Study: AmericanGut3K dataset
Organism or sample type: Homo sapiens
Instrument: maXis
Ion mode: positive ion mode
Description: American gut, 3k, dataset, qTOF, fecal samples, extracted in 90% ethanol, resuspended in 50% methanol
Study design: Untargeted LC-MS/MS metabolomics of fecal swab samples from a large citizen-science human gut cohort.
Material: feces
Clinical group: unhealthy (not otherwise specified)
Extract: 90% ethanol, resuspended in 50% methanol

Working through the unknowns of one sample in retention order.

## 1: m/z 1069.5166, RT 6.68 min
strong (>30%): 1069.5242 [C51H82NaO22+ precursor]
medium (5-30%): 709.3992 769.4224 829.4265 [C34H69O22+] 889.4427 890.4792 949.4803 950.4795 1009.4999 1010.5067 1011.4966 1065.5173 1066.5441 1067.5404
Best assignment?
Ion formula probably C51H82NaO22+. (p = 0.60)

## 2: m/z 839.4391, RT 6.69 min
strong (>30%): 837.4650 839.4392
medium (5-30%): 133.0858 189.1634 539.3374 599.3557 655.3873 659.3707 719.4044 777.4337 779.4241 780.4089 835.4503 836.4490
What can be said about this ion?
Ion formula probably C41H68NaO16+. This scan alone may not settle the call.

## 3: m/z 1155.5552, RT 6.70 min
strong (>30%): 1153.5780 1155.5604 [C55H88NaO24+ precursor]
medium (5-30%): 223.1498 795.4324 855.4521 916.5203 975.4861 [C49H76NaO18+] 1035.5314 1036.5417 1094.5778 1095.5288 [C53H84NaO22+] 1098.5370 1151.5646 1152.5819
Which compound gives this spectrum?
Ion formula probably C55H88NaO24+. (p = 0.60)

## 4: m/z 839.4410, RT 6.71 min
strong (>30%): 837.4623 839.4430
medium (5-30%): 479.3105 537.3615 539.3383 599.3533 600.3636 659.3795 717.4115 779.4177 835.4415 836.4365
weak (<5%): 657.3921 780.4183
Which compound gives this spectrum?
Ion formula probably C41H68NaO16+. This scan alone may not settle the call.

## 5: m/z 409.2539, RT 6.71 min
strong (>30%): 409.2557 [C21H38NaO6+ precursor]
medium (5-30%): 295.1497 [C14H24NaO5+] 349.2335 [C19H34NaO4+] 350.2357
weak (<5%): 125.0948 [C8H13O+] 135.1201 165.0904 [C10H13O2+] 195.1186 218.1684 256.9262 289.2150 318.0854 351.3649 407.2480
Best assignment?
Ion formula probably C21H38NaO6+. This scan alone may not settle the call. (p = 0.68)

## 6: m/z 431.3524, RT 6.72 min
strong (>30%): 151.0754 [C9H11O2+] 431.3510 [C28H47O3+ precursor]
medium (5-30%): 123.0784 152.0782 191.1043 203.1043 221.1191
weak (<5%): 111.1192 123.1179 177.0877 205.1241 217.1209 [C14H17O2+] 293.2910 413.3376
What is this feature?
Ion formula C28H47O3+; adduct and structure open. This scan alone may not settle the call. (p = 0.91)

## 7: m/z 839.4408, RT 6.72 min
strong (>30%): 837.4624 839.4384 [C41H68NaO16+ precursor]
medium (5-30%): 479.3099 [C29H44NaO4+] 537.3558 [C32H50NaO5+] 539.3337 [C31H48NaO6+] 599.3531 [C33H52NaO8+] 659.3696 717.4141 [C38H62NaO11+] 719.3966 777.4449 779.4175 [C39H64NaO14+] 780.4130 835.4527 836.4536
Which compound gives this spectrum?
Ion formula probably C41H68NaO16+. This scan alone may not settle the call. (p = 0.79)

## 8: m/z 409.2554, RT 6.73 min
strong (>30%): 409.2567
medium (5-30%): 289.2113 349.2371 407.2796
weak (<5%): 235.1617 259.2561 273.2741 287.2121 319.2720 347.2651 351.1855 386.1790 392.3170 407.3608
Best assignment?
Ion formula probably C21H38NaO6+.

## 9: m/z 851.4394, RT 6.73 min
strong (>30%): 851.4423 [C42H68NaO16+ precursor]
medium (5-30%): 133.0852 [C6H13O3+] 166.0919 177.1132 227.1950 611.3602 671.3778 [C36H56NaO10+] 731.4023 [C40H59O12+] 732.3864 791.4222 [C42H63O14+] 849.5045 849.5505
weak (<5%): 730.3996 849.4556
Which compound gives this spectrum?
Ion formula probably C42H68NaO16+. (p = 0.60)

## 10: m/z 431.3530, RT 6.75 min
strong (>30%): 151.0751 [C9H11O2+] 431.3522 [C28H47O3+ precursor]
medium (5-30%): 152.0780 191.1075 205.1267 221.1164 [C13H17O3+] 413.3383 [C28H45O2+]
weak (<5%): 123.1161 135.0792 165.0902 177.0914 203.1060 217.1197 231.1393
Identity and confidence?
Likely formula C28H46O3 ([M+H]+, ion C28H47O3+). Class: Prenol lipids. (p = 0.84).
Chance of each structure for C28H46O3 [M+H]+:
Cc1c(O)cc2c(c1C)OC(C)(C(=O)CCC(C)CCCC(C)CCCC(C)C)CC2 (in silico) 0.08
Cc1c(O)cc2c(c1C)OC(C)(CCCC(C)CCCC(C)CCCC(C)C)CC2=O 0.04
other 0.88

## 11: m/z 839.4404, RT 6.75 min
strong (>30%): 839.4406 [C41H68NaO16+ precursor]
medium (5-30%): 87.0444 [C4H7O2+] 539.3362 [C31H48NaO6+] 540.3379 599.3577 [C33H52NaO8+] 659.3801 [C30H59O15+] 719.4052 777.4457 779.4233 [C41H63O14+] 780.4278 835.4541 837.4608
weak (<5%): 159.1155 [C12H15+] 836.4614
Annotation?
Ion formula probably C41H68NaO16+. This scan alone may not settle the call. (p = 0.78)

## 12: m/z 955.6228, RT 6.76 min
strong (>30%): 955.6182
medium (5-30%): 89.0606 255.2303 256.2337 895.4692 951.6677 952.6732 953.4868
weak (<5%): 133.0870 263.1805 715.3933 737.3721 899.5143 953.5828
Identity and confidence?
Ion formula probably C46H92NaO18+. This ion alone may not settle the call.

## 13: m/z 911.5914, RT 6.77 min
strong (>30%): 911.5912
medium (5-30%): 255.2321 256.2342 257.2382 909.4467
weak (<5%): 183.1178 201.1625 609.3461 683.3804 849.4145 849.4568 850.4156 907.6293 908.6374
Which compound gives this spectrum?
Ion formula probably C62H80NaO4+. This ion alone may not settle the call.

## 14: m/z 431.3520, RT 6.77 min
strong (>30%): 151.0758 [C9H11O2+] 431.3524 [C28H47O3+ precursor]
medium (5-30%): 152.0788 191.1048 217.1227 [C14H17O2+] 221.1180 [C13H17O3+]
weak (<5%): 175.1121 177.0885 203.1116 205.1211 231.1384 413.3445
What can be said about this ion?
Likely formula C28H46O3 ([M+H]+, ion C28H47O3+). Class: Prenol lipids. (p = 0.83).
Chance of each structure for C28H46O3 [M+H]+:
Cc1c(O)cc2c(c1C)OC(C)(C(=O)CCC(C)CCCC(C)CCCC(C)C)CC2 (in silico) 0.08
Cc1c(O)cc2c(c1C)OC(C)(CCCC(C)CCCC(C)CCCC(C)C)CC2=O 0.04
other 0.88

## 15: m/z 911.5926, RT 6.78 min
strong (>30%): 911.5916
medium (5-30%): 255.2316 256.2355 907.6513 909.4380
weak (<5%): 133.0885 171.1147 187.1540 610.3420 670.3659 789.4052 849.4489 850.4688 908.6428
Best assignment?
Ion formula probably C62H80NaO4+. This ion alone may not settle the call.
